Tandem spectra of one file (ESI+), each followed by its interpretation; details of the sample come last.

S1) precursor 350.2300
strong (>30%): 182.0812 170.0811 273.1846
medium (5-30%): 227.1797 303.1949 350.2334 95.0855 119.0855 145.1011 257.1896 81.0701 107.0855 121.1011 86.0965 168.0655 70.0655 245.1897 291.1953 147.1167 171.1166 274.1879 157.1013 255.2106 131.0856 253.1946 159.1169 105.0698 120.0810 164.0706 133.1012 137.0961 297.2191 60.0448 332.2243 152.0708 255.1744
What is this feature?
Best ion formula, uncertain: C20H32NO4+. Estimated probability 0.78. Retention 2.1 min.
Fragment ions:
  350.2334: C20H32NO4+ (precursor)
  332.2243: C20H30NO3+ loss of H2O
  303.1949: C19H27O3+ loss of CH5NO
  291.1953: C18H27O3+ loss of C2H5NO
  273.1846: C18H25O2+ loss of C2H7NO2
  257.1896: C18H25O+ loss of C2H7NO3
  255.2106: C19H27+ loss of CH5NO4
  255.1744: C18H23O+ loss of C2H9NO3
  253.1946: C19H25+ loss of CH7NO4
  245.1897: C17H25O+ loss of C3H7NO3
  227.1797: C17H23+ loss of C3H9NO4
  182.0812: C9H12NO3+ loss of C11H20O
  171.1166: C13H15+ loss of C7H17NO4
  170.0811: C8H12NO3+ loss of C12H20O
  168.0655: C8H10NO3+ loss of C12H22O
  164.0706: C9H10NO2+ loss of C11H22O2
  159.1169: C12H15+ loss of C8H17NO4
  157.1013: C12H13+ loss of C8H19NO4
  152.0708: C8H10NO2+ loss of C12H22O2
  147.1167: C11H15+
  145.1011: C11H13+
  137.0961: C9H13O+
  133.1012: C10H13+
  131.0856: C10H11+
  120.0810: C8H10N+
  119.0855: C9H11+
  107.0855: C8H11+
  105.0698: C8H9+
  95.0855: C7H11+
  86.0965: C5H12N+
  81.0701: C6H9+
  70.0655: C4H8N+
  60.0448: C2H6NO+

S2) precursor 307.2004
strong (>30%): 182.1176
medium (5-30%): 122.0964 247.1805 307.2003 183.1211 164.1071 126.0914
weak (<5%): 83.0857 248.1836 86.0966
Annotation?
Best ion formula, uncertain: C17H27N2O3+. Estimated probability 0.51. Retention 2.1 min.
Fragment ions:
  307.2003: C17H27N2O3+ (precursor)
  247.1805: C15H23N2O+ loss of C2H4O2
  182.1176: C10H16NO2+ loss of C7H11NO
  164.1071: C10H14NO+ loss of C7H13NO2
  126.0914: C7H12NO+ loss of C10H15NO2
  122.0964: C8H12N+ loss of C9H15NO3
  83.0857: C6H11+

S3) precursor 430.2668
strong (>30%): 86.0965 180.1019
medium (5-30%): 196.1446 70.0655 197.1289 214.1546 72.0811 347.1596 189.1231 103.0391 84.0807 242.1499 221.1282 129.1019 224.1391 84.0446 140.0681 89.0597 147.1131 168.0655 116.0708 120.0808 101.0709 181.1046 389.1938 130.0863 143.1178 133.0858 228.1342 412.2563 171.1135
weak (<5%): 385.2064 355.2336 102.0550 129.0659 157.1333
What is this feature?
Best ion formula, uncertain: C19H36N5O6+. This scan alone may not settle the call. Estimated probability 0.64. Retention 2.1 min.
Fragment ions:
  412.2563: C19H34N5O5+ loss of H2O
  242.1499: C11H20N3O3+ loss of C8H16N2O3
  228.1342: C10H18N3O3+
  224.1391: C11H18N3O2+
  221.1282: C12H17N2O2+
  214.1546: C10H20N3O2+
  197.1289: C10H17N2O2+
  196.1446: C10H18N3O+
  189.1231: C8H17N2O3+
  180.1019: C10H14NO2+
  171.1135: C8H15N2O2+
  168.0655: C8H10NO3+
  147.1131: C6H15N2O2+
  143.1178: C7H15N2O+
  133.0858: C6H13O3+
  130.0863: C6H12NO2+
  129.1019: C6H13N2O+
  120.0808: C8H10N+
  116.0708: C5H10NO2+
  103.0391: C4H7O3+
  101.0709: C4H9N2O+
  89.0597: C4H9O2+
  86.0965: C5H12N+
  84.0807: C5H10N+
  84.0446: C4H6NO+
  72.0811: C4H10N+
  70.0655: C4H8N+

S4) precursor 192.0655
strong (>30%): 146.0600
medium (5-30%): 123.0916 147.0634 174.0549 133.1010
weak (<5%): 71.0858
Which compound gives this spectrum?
Tentatively 5-hydroxyindole-3-acetic acid, O=C(O)Cc1c[nH]c2ccc(O)cc12 (C10H9NO3, [M+H]+). This scan alone may not settle the call. Estimated probability 0.52. Retention 2.1 min.
Fragment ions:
  174.0549: C10H8NO2+ loss of H2O
  146.0600: C9H8NO+ loss of CH2O2
Structure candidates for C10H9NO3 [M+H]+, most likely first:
  0.52 5-hydroxyindole-3-acetic acid, O=C(O)Cc1c[nH]c2ccc(O)cc12
  0.06 (2-oxo-2,3-dihydro-1H-indol-3-yl)acetic acid, O=C(O)CC1C(O)=Nc2ccccc21
  0.42 other

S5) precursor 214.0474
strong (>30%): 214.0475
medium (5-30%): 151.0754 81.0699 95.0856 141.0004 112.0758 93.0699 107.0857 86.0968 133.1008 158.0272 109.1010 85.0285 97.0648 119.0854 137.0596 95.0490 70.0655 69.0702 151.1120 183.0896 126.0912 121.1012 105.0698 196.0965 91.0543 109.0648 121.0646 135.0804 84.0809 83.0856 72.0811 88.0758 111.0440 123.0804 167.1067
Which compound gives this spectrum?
Best ion formula, uncertain: C10H9NNaO3+. This scan alone may not settle the call. Retention 2.1 min.

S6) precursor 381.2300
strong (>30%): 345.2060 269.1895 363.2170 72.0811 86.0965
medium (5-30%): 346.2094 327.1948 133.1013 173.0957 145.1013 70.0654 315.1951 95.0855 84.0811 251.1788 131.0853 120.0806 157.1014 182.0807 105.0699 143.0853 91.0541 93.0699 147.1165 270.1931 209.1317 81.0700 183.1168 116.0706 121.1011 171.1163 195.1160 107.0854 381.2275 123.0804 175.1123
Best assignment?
Small ions: 157.1014 C12H13+, 147.1165 C11H15+, 145.1013 C11H13+, 143.0853 C11H11+, 133.1013 C10H13+, 131.0853 C10H11+, 120.0806 C8H10N+, 116.0706 C5H10NO2+, 107.0854 C8H11+, 105.0699 C8H9+, 95.0855 C7H11+, 93.0699 C7H9+, 91.0541 C7H7+, 86.0965 C5H12N+, 84.0811 C5H10N+, 81.0700 C6H9+, 72.0811 C4H10N+, 70.0654 C4H8N+. Formula candidates: C22H29N4O2+, score 0.14. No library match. Retention 2.1 min.

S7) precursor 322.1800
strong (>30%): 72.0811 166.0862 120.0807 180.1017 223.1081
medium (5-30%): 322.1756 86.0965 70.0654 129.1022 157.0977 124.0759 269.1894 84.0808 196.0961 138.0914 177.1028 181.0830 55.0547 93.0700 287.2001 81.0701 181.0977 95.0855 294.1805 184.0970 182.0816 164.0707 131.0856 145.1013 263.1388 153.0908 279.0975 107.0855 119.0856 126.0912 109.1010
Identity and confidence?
Small ions: 145.1013 C11H13+, 131.0856 C10H11+, 120.0807 C8H10N+, 119.0856 C9H11+, 109.1010 C8H13+, 107.0855 C8H11+, 95.0855 C7H11+, 93.0700 C7H9+, 86.0965 C5H12N+, 84.0808 C5H10N+, 81.0701 C6H9+, 72.0811 C4H10N+, 70.0654 C4H8N+, 55.0547 C4H7+. Formula: undetermined. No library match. Retention 2.1 min.

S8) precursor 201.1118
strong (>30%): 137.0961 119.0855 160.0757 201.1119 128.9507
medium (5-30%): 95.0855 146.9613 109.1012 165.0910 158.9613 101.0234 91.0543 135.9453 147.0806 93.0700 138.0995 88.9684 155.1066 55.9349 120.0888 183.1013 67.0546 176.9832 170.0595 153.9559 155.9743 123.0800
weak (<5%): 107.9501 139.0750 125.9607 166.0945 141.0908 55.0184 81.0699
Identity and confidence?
C10H17O4+; most likely C10H16O4 as [M+H]+. No structure assigned. Estimated probability 0.77. Retention 2.1 min.
Fragment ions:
  201.1119: C10H17O4+ (precursor)
  183.1013: C10H15O3+ loss of H2O
  165.0910: C10H13O2+ loss of 2 H2O
  155.1066: C9H15O2+ loss of CH2O2
  147.0806: C10H11O+ loss of 3 H2O
  139.0750: C8H11O2+ loss of C2H6O2
  137.0961: C9H13O+ loss of CH2O2 + H2O
  123.0800: C8H11O+ loss of C2H6O3
  119.0855: C9H11+ loss of CH6O4
  109.1012: C8H13+ loss of C2H4O4
  101.0234: C4H5O3+ loss of C6H12O
  95.0855: C7H11+ loss of C3H6O4
  93.0700: C7H9+ loss of C3H8O4
  91.0543: C7H7+ loss of C3H10O4
  67.0546: C5H7+ loss of C5H10O4

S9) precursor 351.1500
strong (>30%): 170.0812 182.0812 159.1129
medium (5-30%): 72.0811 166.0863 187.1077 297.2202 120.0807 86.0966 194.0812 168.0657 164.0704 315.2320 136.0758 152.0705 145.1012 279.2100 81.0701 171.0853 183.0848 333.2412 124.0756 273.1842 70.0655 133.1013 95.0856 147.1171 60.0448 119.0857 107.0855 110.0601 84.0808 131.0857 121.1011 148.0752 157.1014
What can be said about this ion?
Small ions: 157.1014 C12H13+, 147.1171 C11H15+, 145.1012 C11H13+, 133.1013 C10H13+, 131.0857 C10H11+, 120.0807 C8H10N+, 119.0857 C9H11+, 107.0855 C8H11+, 95.0856 C7H11+, 86.0966 C5H12N+, 84.0808 C5H10N+, 81.0701 C6H9+, 72.0811 C4H10N+, 70.0655 C4H8N+, 60.0448 C2H6NO+. Formula candidates: C12H23N4O8+, score 0.08. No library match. Retention 2.1 min.

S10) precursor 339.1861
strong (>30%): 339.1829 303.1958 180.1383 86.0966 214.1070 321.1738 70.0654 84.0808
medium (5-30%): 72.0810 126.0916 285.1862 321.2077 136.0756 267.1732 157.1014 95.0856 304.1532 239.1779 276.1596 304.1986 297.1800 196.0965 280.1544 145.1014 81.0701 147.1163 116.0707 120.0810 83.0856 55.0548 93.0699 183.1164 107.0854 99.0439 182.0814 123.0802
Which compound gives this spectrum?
Small ions: 157.1014 C12H13+, 145.1014 C11H13+, 120.0810 C8H10N+, 116.0707 C5H10NO2+, 107.0854 C8H11+, 95.0856 C7H11+, 93.0699 C7H9+, 86.0966 C5H12N+, 84.0808 C5H10N+, 83.0856 C6H11+, 81.0701 C6H9+, 72.0810 C4H10N+, 70.0654 C4H8N+, 55.0548 C4H7+. Formula: undetermined. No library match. Retention 2.1 min.

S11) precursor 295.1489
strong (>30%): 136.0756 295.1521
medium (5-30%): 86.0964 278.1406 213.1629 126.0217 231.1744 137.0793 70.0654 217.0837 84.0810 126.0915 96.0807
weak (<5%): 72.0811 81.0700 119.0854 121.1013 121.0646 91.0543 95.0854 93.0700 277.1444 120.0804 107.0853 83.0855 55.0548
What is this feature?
Small ions: 96.0807 C6H10N+, 86.0964 C5H12N+, 84.0810 C5H10N+, 70.0654 C4H8N+. Formula: undetermined. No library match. Retention 2.1 min.

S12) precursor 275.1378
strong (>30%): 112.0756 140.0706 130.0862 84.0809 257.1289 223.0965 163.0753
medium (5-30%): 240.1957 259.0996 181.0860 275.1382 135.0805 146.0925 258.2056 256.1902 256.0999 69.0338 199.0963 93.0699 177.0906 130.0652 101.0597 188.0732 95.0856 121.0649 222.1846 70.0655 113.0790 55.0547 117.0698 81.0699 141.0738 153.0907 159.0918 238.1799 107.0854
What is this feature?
Losses from the precursor: H2O to 257.1289. Formula candidates: C15H19N2O3+, score 0.53. Top candidate: [M+H]+ of C15H18N2O3. If C15H19N2O3+: main product ions: 257.1289 C15H17N2O2+, 181.0860 C10H13O3+, 177.0906 C11H13O2+, 163.0753 C10H11O2+, 159.0918 C10H11N2+, 153.0907 C9H13O2+, 140.0706 C7H10NO2+, 135.0805 C9H11O+, 130.0862 C6H12NO2+, 130.0652 C9H8N+, 121.0649 C8H9O+, 117.0698 C9H9+, 112.0756 C6H10NO+, 107.0854 C8H11+, 101.0597 C5H9O2+, 95.0856 C7H11+, 93.0699 C7H9+, 84.0809 C5H10N+, 81.0699 C6H9+, 70.0655 C4H8N+, 69.0338 C4H5O+, 55.0547 C4H7+. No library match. Retention 2.1 min.

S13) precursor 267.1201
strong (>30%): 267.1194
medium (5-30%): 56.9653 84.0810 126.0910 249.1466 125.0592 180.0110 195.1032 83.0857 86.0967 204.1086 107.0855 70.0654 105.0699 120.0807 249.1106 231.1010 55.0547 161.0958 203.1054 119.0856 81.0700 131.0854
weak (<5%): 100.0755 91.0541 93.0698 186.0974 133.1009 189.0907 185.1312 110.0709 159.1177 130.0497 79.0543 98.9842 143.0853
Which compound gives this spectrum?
Losses from the precursor: H2O to 249.1106, CH2O2 + H2O to 203.1054. Small ions: 143.0853 C11H11+, 131.0854 C10H11+, 130.0497 C5H8NO3+, 120.0807 C8H10N+, 107.0855 C8H11+, 105.0699 C8H9+, 93.0698 C7H9+, 91.0541 C7H7+, 86.0967 C5H12N+, 84.0810 C5H10N+, 83.0857 C6H11+, 81.0700 C6H9+, 79.0543 C6H7+, 70.0654 C4H8N+, 55.0547 C4H7+. Formula: undetermined. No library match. Retention 2.1 min.

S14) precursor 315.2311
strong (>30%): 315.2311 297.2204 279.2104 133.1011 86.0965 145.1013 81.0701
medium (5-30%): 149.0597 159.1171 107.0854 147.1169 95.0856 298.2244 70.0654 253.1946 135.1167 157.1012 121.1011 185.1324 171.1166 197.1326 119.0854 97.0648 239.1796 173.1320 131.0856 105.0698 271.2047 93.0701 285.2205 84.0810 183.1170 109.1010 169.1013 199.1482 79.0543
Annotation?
Losses from the precursor: H2O to 297.2204, CH2O to 285.2205, 2 H2O to 279.2104. Small ions: 171.1166 C13H15+, 169.1013 C13H13+, 159.1171 C12H15+, 157.1012 C12H13+, 147.1169 C11H15+, 145.1013 C11H13+, 135.1167 C10H15+, 133.1011 C10H13+, 131.0856 C10H11+, 119.0854 C9H11+, 109.1010 C8H13+, 107.0854 C8H11+, 105.0698 C8H9+, 95.0856 C7H11+, 93.0701 C7H9+, 86.0965 C5H12N+, 84.0810 C5H10N+, 81.0701 C6H9+, 79.0543 C6H7+, 70.0654 C4H8N+. Formula: undetermined. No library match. Retention 2.2 min.

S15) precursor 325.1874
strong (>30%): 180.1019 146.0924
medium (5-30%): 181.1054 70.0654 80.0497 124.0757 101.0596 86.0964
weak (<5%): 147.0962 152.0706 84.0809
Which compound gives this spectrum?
Small ions: 86.0964 C5H12N+, 80.0497 C5H6N+, 70.0654 C4H8N+. Formula candidates: C15H25N4O4+, score 0.15. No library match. Retention 2.2 min.

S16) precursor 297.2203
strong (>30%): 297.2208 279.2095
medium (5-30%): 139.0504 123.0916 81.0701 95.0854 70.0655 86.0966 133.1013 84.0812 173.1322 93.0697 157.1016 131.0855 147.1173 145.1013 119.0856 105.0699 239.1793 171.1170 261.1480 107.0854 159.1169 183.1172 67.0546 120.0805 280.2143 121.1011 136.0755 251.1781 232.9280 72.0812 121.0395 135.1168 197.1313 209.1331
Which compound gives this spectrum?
Losses from the precursor: H2O to 279.2095, C2H6O to 251.1781. Small ions: 173.1322 C13H17+, 171.1170 C13H15+, 159.1169 C12H15+, 157.1016 C12H13+, 147.1173 C11H15+, 145.1013 C11H13+, 135.1168 C10H15+, 133.1013 C10H13+, 131.0855 C10H11+, 119.0856 C9H11+, 107.0854 C8H11+, 105.0699 C8H9+, 95.0854 C7H11+, 93.0697 C7H9+, 86.0966 C5H12N+, 84.0812 C5H10N+, 81.0701 C6H9+, 72.0812 C4H10N+, 70.0655 C4H8N+, 67.0546 C5H7+. Formula: undetermined. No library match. Retention 2.2 min.

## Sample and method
Species: Rattus norvegicus
Mass spectrometer: Q Exactive
Material: feces
Study: ONR RatStudy
Keywords: Sleep Deprivation
